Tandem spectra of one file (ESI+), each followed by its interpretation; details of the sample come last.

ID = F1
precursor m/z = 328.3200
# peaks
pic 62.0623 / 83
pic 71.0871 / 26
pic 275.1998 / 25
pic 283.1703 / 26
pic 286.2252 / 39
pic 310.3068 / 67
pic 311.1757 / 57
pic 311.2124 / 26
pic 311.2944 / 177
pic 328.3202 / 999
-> Composition C20H42NO2+; not identified further. tR 197 s.

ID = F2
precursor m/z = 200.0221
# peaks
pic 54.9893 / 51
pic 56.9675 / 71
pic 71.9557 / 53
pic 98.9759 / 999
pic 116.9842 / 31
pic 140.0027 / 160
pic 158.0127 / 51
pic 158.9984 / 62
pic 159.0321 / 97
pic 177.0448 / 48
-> Probably not a sample metabolite as such: calcium adduct ion, CaC6H10NO4+. tR 210 s.

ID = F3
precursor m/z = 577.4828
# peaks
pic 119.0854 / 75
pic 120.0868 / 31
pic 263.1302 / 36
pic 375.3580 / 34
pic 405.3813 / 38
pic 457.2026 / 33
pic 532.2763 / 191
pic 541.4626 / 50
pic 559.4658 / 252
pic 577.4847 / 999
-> Neutral losses: 2 H2O to 541.4626. Small ions: 119.0854 C9H11+. tR 134 s.

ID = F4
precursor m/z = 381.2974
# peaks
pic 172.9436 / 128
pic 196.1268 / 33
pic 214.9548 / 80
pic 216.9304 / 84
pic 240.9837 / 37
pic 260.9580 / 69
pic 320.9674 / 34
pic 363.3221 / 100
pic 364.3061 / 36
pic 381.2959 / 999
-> Ion formula probably C21H42NaO4+. This ion alone may not settle the call. tR 215 s.

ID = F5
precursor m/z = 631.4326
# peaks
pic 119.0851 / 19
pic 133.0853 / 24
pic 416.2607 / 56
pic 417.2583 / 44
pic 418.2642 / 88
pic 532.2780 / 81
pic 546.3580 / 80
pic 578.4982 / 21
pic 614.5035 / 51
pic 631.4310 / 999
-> Composition C36H64KO6+; not identified further. This ion alone may not settle the call. tR 138 s.

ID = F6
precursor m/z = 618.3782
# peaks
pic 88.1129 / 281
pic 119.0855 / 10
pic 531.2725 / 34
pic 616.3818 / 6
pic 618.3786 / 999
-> Small ions: 88.1129 C5H14N+. Candidate ion formulas, none certain: C38H52NO6+ 0.17. tR 127 s.

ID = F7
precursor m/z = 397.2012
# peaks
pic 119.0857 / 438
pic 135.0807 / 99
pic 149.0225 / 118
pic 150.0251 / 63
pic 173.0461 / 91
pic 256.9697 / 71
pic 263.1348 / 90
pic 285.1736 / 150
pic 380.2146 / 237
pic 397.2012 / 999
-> Ion formula probably C24H29O5+. This scan alone may not settle the call. tR 182 s.

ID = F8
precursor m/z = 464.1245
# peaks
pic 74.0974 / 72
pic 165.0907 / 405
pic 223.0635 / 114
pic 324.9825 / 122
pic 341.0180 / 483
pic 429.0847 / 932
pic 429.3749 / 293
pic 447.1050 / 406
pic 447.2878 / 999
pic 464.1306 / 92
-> Reads as siloxane background ion. tR 219 s.

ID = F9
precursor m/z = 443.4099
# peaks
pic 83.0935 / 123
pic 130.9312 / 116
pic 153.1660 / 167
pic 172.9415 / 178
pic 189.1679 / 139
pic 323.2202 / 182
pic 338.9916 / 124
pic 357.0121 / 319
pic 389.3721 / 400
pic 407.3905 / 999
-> Ion formula probably C27H55O4+. tR 174 s.

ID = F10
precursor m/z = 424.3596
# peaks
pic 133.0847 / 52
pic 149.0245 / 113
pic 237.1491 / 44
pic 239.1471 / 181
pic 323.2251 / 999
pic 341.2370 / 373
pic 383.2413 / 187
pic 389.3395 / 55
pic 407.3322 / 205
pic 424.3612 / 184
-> Ion formula probably C22H50NO6+. Some main peaks are unassigned, so the spectrum may be mixed. tR 188 s.

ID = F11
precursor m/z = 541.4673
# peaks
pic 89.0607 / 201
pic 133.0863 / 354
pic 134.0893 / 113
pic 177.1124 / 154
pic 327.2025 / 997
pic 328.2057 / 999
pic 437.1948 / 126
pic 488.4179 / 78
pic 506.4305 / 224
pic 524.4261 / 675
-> Neutral losses: H2O + NH3 to 506.4305. Small ions: 89.0607 C4H9O2+. Possible markers: 89.0607 (polyethylene glycol unit). tR 150 s.

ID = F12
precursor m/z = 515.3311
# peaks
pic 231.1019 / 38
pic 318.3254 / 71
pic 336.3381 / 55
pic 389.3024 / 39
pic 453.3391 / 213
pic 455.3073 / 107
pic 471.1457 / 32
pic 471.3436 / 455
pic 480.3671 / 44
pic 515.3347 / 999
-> Neutral losses: CO2 to 471.3436. tR 214 s.

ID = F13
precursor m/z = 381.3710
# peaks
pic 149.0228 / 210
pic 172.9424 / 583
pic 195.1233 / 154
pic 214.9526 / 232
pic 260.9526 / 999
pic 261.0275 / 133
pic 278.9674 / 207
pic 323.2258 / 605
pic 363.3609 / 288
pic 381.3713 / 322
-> Ion formula probably C25H49O2+. This scan alone may not settle the call. tR 198 s.

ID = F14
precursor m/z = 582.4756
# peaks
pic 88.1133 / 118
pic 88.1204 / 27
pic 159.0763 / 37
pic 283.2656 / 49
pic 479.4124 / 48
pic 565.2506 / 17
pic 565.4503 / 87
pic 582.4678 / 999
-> Neutral losses: NH3 to 565.4503. Small ions: 159.0763 C6H11N2O3+. tR 234 s.

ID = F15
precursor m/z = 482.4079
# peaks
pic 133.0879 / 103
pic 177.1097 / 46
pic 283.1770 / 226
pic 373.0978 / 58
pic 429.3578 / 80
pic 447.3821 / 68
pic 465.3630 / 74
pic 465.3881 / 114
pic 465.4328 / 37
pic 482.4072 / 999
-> Ion formula probably C25H56NO7+. This scan alone may not settle the call. tR 201 s.

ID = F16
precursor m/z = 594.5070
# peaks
pic 279.2327 / 56 "C18H31O2+"
pic 391.3513 / 59
pic 405.3685 / 68
pic 419.3931 / 55
pic 447.3544 / 45
pic 477.3951 / 60 "C30H53O4+"
pic 541.4627 / 126 "C36H61O3+ (loss of 2 H2O + NH3)"
pic 559.4740 / 999 "C36H63O4+ (loss of H2O + NH3)"
pic 577.4819 / 511 "C36H65O5+ (loss of NH3)"
pic 594.4983 / 187
-> Likely formula C36H64O5 ([M+NH4]+, ion C36H68NO5+). tR 183 s.

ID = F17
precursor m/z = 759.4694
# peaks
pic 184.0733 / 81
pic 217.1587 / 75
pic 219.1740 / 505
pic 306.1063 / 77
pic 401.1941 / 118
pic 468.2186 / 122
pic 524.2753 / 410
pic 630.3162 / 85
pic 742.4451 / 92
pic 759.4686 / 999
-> Neutral losses: NH3 to 742.4451. Candidate ion formulas, none certain: C44H63N4O7+ 0.13. tR 222 s.

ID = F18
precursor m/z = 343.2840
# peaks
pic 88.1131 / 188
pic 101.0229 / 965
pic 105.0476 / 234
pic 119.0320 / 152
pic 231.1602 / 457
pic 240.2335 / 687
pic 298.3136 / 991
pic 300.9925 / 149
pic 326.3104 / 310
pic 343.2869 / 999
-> Small ions: 101.0229 C4H5O3+, 88.1131 C5H14N+. tR 220 s.

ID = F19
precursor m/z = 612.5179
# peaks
pic 279.2305 / 125 "C18H31O2+"
pic 295.1921 / 66 "C17H27O4+"
pic 391.3571 / 146 "C26H47O2+"
pic 405.3717 / 123 "C27H49O2+"
pic 435.3444 / 147
pic 552.4389 / 88
pic 559.4719 / 540 "C36H63O4+ (loss of 2 H2O + NH3)"
pic 577.4819 / 999 "C36H65O5+ (loss of H2O + NH3)"
pic 595.4927 / 655 "C36H67O6+ (loss of NH3)"
pic 612.5193 / 187 "C36H70NO6+ precursor"
-> Likely formula C36H66O6 ([M+NH4]+, ion C36H70NO6+). tR 135 s.

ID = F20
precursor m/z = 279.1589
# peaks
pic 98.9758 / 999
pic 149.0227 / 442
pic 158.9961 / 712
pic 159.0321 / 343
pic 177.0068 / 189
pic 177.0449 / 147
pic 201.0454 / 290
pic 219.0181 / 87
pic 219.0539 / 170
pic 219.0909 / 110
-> Probably not a sample metabolite as such: calcium adduct ion, CaC10H27N2O4+. tR 177 s.

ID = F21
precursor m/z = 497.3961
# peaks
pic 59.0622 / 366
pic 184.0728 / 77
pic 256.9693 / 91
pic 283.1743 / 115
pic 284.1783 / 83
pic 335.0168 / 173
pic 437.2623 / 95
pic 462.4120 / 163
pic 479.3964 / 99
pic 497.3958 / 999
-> Ion formula probably C28H53N2O5+. This ion alone may not settle the call. tR 244 s.

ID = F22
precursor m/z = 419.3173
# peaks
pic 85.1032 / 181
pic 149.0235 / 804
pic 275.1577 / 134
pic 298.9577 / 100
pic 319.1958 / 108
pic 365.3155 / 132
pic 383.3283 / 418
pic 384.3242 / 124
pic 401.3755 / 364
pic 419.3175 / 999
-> Ion formula probably C26H43O4+. tR 239 s.

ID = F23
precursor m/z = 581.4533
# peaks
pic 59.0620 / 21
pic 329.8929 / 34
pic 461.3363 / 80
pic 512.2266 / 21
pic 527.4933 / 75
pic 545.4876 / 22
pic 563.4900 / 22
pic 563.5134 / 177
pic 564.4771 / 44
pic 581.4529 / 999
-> Composition C36H62NaO4+; not identified further. This ion alone may not settle the call. tR 226 s.

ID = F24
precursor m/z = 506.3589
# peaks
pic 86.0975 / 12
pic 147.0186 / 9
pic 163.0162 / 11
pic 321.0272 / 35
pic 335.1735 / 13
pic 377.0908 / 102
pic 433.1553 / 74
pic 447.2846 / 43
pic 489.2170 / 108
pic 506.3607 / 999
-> Ion formula probably C26H53NO6P+. tR 147 s.

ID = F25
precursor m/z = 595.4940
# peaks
pic 277.2157 / 63 "C18H29O2+"
pic 279.2358 / 105
pic 391.3565 / 160 "C26H47O2+"
pic 405.3733 / 112 "C27H49O2+"
pic 435.3475 / 194 "C27H47O4+"
pic 559.4690 / 512
pic 560.4757 / 496
pic 577.4812 / 999 "C36H65O5+ (loss of H2O)"
pic 578.4885 / 175 "C36H66O5+•"
pic 595.4913 / 651 "C36H67O6+ precursor"
-> Likely formula C36H66O6 ([M+H]+, ion C36H67O6+). tR 141 s.

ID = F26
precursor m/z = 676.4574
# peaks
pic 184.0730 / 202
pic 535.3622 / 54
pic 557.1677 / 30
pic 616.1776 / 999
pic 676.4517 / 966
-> Ion formula probably C35H67NO9P+. This scan alone may not settle the call. tR 145 s.

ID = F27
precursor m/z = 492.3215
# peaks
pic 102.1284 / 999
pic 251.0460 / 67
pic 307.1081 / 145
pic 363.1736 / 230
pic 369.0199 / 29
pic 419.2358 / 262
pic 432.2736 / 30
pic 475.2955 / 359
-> Neutral losses: NH3 to 475.2955. Candidate ion formulas, none certain: C28H47NO4P+ 0.77. Assuming C28H47NO4P+: peaks explained: 475.2955 C28H44O4P+, 419.2358 C24H36O4P+, 363.1736 C20H28O4P+, 307.1081 C16H20O4P+, 251.0460 C12H12O4P+. tR 213 s.

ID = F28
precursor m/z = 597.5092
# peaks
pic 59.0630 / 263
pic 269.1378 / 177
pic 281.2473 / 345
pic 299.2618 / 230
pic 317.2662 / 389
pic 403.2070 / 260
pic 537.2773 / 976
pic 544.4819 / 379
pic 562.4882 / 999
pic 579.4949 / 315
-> Ion formula probably C36H69O6+. This ion alone may not settle the call. tR 173 s.

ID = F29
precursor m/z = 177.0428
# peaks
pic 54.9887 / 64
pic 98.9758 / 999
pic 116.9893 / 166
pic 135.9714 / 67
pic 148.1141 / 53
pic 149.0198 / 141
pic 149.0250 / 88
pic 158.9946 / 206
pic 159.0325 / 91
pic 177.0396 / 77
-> Reads as metal adduct ion. tR 218 s.

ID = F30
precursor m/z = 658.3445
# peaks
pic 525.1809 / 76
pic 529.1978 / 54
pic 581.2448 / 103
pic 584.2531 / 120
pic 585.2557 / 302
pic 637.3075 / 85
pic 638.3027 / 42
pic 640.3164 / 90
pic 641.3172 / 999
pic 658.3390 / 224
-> Neutral losses: NH3 to 641.3172. Candidate ion formulas, none certain: C36H49N3NaO7+ 0.14; C36H47F3N3O5+ 0.10. tR 159 s.

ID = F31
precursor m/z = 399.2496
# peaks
pic 101.0961 / 44 "C6H13O+"
pic 173.0939 / 49
pic 199.0724 / 107 "C6H16O5P+"
pic 267.1636 / 26
pic 274.9707 / 41
pic 299.1622 / 308 "C12H28O6P+"
pic 338.9680 / 172
pic 381.3080 / 39
pic 381.3254 / 34
pic 399.2506 / 999 "C18H40O7P+ precursor"
-> Tentatively Tri(butoxyethyl)phosphate, CCCCOCCOP(=O)(OCCOCCCC)OCCOCCCC (C18H39O7P, [M+H]+). tR 177 s.
Structure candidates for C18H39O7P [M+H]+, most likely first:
- Tri(butoxyethyl)phosphate, CCCCOCCOP(=O)(OCCOCCCC)OCCOCCCC: 0.65
- tris[1-(2-methylpropoxy)ethyl] phosphate, CC(C)COC(C)OP(=O)(OC(C)OCC(C)C)OC(C)OCC(C)C: 0.09
- not listed: 0.26

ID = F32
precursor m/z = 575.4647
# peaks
pic 323.2815 / 50
pic 403.3582 / 82 "C27H47O2+"
pic 417.3740 / 38 "C28H49O2+"
pic 425.3438 / 53
pic 461.3647 / 113 "C29H49O4+"
pic 475.3762 / 36 "C30H51O4+"
pic 515.3412 / 73
pic 539.4456 / 78 "C36H59O3+ (loss of 2 H2O)"
pic 557.4573 / 482 "C36H61O4+ (loss of H2O)"
pic 575.4706 / 999 "C36H63O5+ precursor"
-> Ion formula probably C36H63O5+. This ion alone may not settle the call. tR 152 s.

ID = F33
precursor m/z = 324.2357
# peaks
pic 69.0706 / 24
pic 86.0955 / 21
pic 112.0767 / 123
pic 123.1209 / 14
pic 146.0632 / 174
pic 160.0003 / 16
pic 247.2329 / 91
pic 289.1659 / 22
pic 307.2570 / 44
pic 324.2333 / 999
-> Small ions: 112.0767 C6H10NO+, 86.0955 C5H12N+, 69.0706 C5H9+. tR 215 s.

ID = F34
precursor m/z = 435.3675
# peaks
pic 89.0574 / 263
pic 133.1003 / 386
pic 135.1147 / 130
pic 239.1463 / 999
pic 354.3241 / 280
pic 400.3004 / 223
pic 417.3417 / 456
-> Ion formula probably C24H51O6+. tR 157 s.

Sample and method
Study design: Plasma metabolomics of high and low capacity running rats fed ad libitum or calorie restricted (40%) for one year. Animals were sampled fed or fasted. The aim is to link caloric restriction effects to intrinsic oxidative capacity.
Run type: pooled QC
Method: reversed phase LC-QTOF
Title: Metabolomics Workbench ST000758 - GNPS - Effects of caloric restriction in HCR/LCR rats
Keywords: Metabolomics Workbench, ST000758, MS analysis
